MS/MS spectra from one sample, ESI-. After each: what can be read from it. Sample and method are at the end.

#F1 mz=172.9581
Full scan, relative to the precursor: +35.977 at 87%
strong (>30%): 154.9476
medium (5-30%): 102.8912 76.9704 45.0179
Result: Reads as inorganic or metal-containing ion. Confidence 0.65. Elutes at 777 s. Collision energy 77.

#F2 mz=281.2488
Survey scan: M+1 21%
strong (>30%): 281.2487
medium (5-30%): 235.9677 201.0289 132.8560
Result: Ion formula C18H33O2-; adduct and structure open. Elutes at 778 s. Collision energy 77.

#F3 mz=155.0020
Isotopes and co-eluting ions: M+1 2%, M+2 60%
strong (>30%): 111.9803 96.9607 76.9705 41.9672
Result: Likely formula C3H8O5S ([M-H]-, ion C3H7O5S-). Confidence 0.72. Elutes at 775 s. Collision energy 77.
Peak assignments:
m/z 96.9607 HO4S- loss of C3H6O
m/z 76.9705 CHO2S- loss of C2H6O3
Possible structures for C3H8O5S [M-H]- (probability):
2-hydroxypropan-2-yl hydrogen sulfate, CC(C)(O)OS(=O)(=O)O (10%)
LLQ, O=S(=O)(O)CC(O)CO (3%)
other (87%)

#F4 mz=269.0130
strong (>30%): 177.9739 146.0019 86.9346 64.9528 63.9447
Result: Reads as inorganic or metal-containing ion. Confidence 0.80. Elutes at 776 s. Collision energy 77.

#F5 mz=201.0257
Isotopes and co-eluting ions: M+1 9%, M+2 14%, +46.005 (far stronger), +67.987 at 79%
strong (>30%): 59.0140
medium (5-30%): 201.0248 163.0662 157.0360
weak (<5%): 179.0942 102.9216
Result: Candidate ion formulas, none certain: C5H13O4S2- 0.11. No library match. Elutes at 774 s. Collision energy 77.

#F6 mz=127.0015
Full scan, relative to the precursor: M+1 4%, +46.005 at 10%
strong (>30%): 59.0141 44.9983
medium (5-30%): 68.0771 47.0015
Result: Likely salt cluster ion: C3H4O4Na-. Confidence 0.97. Elutes at 772 s. Collision energy 77.

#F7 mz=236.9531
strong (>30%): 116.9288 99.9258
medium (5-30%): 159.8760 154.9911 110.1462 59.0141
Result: Reads as inorganic or metal-containing ion. This scan alone may not settle the call. Confidence 0.78. Elutes at 779 s. Collision energy 77.

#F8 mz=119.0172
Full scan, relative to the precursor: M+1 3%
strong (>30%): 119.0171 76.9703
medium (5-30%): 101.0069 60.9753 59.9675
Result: Tentative composition C4H7O2S-. Likely class: Sulfonyls. Confidence 0.51. Elutes at 773 s. Collision energy 77.
Peak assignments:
m/z 119.0171 precursor
m/z 101.0069 C4H5OS- loss of H2O
m/z 76.9703 CHO2S- loss of C3H6
m/z 60.9753 CHOS- loss of C3H6O

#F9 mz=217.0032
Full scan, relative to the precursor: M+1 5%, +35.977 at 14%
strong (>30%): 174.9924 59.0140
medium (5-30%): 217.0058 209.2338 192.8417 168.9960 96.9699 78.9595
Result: Losses from the precursor: C2H2O to 174.9924. No formula scored well. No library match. Elutes at 774 s. Collision energy 77.

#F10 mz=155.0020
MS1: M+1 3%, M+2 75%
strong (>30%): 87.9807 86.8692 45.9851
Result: Tentative composition C3H7O5S-. This scan alone may not settle the call. Elutes at 779 s. Collision energy 77.

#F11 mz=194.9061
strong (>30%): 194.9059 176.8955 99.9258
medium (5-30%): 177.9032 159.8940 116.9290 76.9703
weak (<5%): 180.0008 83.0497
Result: Reads as inorganic or metal-containing ion. Confidence 0.80. Elutes at 779 s. Collision energy 77.

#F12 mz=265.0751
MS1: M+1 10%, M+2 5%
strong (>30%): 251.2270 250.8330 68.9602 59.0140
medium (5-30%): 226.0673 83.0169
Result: Ion formula C10H17O6S-; adduct and structure open. This scan alone may not settle the call. Elutes at 777 s. Collision energy 77.

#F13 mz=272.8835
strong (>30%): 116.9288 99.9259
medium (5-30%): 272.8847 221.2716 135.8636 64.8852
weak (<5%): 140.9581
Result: Reads as inorganic or metal-containing ion. Confidence 0.65. Elutes at 777 s. Collision energy 77.

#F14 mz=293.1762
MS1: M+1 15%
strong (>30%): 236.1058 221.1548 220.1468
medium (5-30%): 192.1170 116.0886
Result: Candidate ion formulas, none certain: C17H25O4- 0.89. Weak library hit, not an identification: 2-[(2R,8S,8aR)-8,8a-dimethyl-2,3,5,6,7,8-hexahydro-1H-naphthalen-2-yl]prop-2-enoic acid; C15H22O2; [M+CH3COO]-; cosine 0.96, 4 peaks. Elutes at 775 s. Collision energy 77.

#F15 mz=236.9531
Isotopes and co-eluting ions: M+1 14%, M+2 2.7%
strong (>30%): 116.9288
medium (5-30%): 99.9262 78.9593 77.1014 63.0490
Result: Reads as inorganic or metal-containing ion. Confidence 0.80. Elutes at 775 s. Collision energy 77.

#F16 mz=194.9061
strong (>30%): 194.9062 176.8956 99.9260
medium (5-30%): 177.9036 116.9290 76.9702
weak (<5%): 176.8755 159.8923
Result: Reads as inorganic or metal-containing ion. Confidence 0.80. Elutes at 776 s. Collision energy 77.

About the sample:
Species: Escherichia coli
MS platform: Thermo Orbitrap Exploris 240
Sample: strain: clinical isolate; time: 4 h; dose: 4x MIC; material: bacterial cell pellet
Study: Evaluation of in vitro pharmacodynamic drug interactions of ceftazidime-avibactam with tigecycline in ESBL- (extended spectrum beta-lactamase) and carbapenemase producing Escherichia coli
